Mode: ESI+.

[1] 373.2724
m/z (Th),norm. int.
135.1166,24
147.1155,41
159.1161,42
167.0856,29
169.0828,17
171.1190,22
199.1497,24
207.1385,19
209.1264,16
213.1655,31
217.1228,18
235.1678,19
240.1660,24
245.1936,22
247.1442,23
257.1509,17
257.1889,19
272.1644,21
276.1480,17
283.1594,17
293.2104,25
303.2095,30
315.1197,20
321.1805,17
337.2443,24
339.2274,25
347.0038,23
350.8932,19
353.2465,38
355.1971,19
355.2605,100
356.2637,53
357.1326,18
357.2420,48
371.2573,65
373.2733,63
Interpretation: The ion is C24H37O3+. Retention time: 4.3 min.

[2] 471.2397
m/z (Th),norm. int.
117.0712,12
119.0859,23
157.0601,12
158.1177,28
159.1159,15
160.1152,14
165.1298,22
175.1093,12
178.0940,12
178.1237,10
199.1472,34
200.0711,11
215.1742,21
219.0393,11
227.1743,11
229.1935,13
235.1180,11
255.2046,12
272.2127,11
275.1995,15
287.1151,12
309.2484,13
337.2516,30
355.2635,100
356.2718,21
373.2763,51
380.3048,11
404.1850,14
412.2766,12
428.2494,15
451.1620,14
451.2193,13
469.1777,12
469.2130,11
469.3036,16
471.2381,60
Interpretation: C24H39O7S+; most likely C24H38O7S as [M+H]+. No structure assigned. Retention time: 4.3 min.

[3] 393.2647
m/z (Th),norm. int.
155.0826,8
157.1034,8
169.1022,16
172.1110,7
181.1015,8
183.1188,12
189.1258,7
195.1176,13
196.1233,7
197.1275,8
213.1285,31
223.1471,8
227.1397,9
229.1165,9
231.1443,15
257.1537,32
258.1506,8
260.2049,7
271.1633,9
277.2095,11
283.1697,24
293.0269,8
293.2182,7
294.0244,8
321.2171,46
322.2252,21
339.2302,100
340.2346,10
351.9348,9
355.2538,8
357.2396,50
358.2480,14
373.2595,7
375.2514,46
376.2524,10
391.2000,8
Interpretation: Tentative composition C23H37O5+. A better scan would help confirm this. Retention time: 4.3 min.

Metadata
Organism: Mus musculus
Mass spectrometer: Bruker impact HD (Q-TOF)
Time: embryonic day 17.5
Material: feces
Title: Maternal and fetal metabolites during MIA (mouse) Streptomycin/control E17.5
